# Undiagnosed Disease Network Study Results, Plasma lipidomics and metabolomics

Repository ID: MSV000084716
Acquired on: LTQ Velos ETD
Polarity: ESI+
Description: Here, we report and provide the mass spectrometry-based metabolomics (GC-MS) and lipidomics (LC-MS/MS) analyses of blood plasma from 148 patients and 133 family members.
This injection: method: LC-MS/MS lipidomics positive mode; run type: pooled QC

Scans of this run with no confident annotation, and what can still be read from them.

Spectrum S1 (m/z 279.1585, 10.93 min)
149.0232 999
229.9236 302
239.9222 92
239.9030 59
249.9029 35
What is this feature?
Ion C16H23O4+, likely [M+H]+ of C16H22O4; structure open.
Annotated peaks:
m/z 149.0232 C8H5O3+
Candidates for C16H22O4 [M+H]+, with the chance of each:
Dibutyl phthalate, CCCCOC(=O)c1ccccc1C(=O)OCCCC: 30%
Diisobutyl phthalate, CC(C)COC(=O)c1ccccc1C(=O)OCC(C)C: 8%
MEHP, CCCCC(CC)COC(=O)c1ccccc1C(=O)O: 5%
Octyl hydrogen phthalate, CCCCCCCCOC(=O)c1ccccc1C(=O)O: 5%
none of these: 52%

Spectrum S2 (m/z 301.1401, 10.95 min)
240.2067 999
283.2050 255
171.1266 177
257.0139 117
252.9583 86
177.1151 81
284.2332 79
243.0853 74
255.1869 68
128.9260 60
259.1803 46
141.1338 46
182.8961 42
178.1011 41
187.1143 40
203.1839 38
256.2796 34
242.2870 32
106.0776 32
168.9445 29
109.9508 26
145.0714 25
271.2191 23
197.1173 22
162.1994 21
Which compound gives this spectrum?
Ion formula probably C16H22NaO4+. A better scan would help confirm this. Some main peaks are unassigned, so the spectrum may be mixed.

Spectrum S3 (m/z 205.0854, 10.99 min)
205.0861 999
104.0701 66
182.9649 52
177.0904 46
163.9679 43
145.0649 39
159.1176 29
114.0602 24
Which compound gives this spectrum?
Ion formula probably C12H13O3+. A better scan would help confirm this.

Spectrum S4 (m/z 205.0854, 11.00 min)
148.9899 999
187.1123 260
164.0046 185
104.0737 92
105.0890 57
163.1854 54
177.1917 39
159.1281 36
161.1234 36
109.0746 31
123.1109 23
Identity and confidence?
Ion formula probably C12H13O3+. A better scan would help confirm this. Some main peaks are unassigned, so the spectrum may be mixed.

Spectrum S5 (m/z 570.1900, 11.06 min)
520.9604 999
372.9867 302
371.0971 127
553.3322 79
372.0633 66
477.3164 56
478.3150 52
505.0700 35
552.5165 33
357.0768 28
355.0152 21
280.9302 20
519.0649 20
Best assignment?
Ion formula probably C28H32N3O8S+. Some main peaks are unassigned, so the spectrum may be mixed.

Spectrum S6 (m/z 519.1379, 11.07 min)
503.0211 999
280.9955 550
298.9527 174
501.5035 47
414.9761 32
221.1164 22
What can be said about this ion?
Likely siloxane background ion. A better scan would help confirm this.

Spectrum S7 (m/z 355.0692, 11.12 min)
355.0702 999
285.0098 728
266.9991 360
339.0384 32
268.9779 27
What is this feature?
Likely siloxane background ion.

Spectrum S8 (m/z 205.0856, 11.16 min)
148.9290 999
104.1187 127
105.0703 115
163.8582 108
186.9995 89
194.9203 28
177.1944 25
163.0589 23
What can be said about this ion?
Composition C12H13O3+; not identified further. A better scan would help confirm this. Some main peaks are unassigned, so the spectrum may be mixed.

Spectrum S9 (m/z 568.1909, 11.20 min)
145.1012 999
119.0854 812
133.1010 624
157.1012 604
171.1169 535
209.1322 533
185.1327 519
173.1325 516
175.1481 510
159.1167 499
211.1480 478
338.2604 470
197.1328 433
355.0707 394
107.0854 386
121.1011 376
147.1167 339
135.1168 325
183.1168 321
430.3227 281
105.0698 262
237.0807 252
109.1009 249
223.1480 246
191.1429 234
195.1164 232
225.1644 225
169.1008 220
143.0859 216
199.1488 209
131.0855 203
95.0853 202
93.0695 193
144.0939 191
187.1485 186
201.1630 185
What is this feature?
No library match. No confident formula. By mass alone: 173.1325 C13H17+, 171.1169 C13H15+, 169.1008 C13H13+, 159.1167 C12H15+, 157.1012 C12H13+, 147.1167 C11H15+, 145.1012 C11H13+, 143.0859 C11H11+, 135.1168 C10H15+, 133.1010 C10H13+, 131.0855 C10H11+, 121.1011 C9H13+, 119.0854 C9H11+, 109.1009 C8H13+, 107.0854 C8H11+, 105.0698 C8H9+, 95.0853 C7H11+, 93.0695 C7H9+.

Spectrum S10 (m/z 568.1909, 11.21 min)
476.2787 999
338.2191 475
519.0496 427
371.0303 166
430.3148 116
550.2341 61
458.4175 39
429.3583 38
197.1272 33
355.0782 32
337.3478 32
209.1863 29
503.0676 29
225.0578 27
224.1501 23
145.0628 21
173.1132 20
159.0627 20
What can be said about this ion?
Likely siloxane background ion. A better scan would help confirm this.

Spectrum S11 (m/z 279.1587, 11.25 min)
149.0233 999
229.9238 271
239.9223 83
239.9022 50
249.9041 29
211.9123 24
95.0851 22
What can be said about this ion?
Ion C16H23O4+, likely [M+H]+ of C16H22O4; structure open. Likely class: Benzene and substituted derivatives.
Annotated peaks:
m/z 149.0233 C8H5O3+
Candidates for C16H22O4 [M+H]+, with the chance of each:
Dibutyl phthalate, CCCCOC(=O)c1ccccc1C(=O)OCCCC: 30%
Diisobutyl phthalate, CC(C)COC(=O)c1ccccc1C(=O)OCC(C)C: 8%
MEHP, CCCCC(CC)COC(=O)c1ccccc1C(=O)O: 5%
Octyl hydrogen phthalate, CCCCCCCCOC(=O)c1ccccc1C(=O)O: 5%
none of these: 52%

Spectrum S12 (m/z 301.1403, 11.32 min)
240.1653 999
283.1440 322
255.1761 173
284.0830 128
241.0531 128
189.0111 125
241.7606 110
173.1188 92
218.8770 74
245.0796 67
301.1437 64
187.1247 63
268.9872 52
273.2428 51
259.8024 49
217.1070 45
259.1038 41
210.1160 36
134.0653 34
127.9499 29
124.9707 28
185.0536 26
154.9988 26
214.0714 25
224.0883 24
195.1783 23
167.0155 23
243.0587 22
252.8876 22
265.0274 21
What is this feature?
Ion formula probably C16H22NaO4+. A better scan would help confirm this. Some main peaks are unassigned, so the spectrum may be mixed.

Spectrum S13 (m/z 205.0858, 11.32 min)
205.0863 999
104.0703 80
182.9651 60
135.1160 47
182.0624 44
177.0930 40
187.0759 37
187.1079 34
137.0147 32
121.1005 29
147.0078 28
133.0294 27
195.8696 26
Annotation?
Composition C12H13O3+; not identified further. A better scan would help confirm this.

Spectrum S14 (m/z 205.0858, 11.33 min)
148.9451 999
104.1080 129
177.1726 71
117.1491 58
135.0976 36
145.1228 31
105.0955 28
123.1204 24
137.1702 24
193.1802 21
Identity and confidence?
Ion formula probably C12H13O3+. A better scan would help confirm this. Some main peaks are unassigned, so the spectrum may be mixed.

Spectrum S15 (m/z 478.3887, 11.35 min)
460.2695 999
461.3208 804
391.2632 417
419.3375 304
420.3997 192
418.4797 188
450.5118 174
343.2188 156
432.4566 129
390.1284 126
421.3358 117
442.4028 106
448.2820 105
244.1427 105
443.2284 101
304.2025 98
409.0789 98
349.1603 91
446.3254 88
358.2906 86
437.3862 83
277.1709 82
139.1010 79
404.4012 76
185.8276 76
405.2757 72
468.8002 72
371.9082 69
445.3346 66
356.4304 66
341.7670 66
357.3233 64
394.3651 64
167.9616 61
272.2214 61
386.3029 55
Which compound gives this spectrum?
Ion formula probably C29H52NO4+. Some main peaks are unassigned, so the spectrum may be mixed.

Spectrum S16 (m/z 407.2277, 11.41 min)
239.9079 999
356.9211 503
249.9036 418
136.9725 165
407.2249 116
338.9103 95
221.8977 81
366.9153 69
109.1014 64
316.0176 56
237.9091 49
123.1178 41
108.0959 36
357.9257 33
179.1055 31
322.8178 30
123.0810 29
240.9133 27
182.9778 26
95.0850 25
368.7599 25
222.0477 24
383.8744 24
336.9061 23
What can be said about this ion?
Ion formula probably C20H39O4S2+. A better scan would help confirm this. Some main peaks are unassigned, so the spectrum may be mixed.
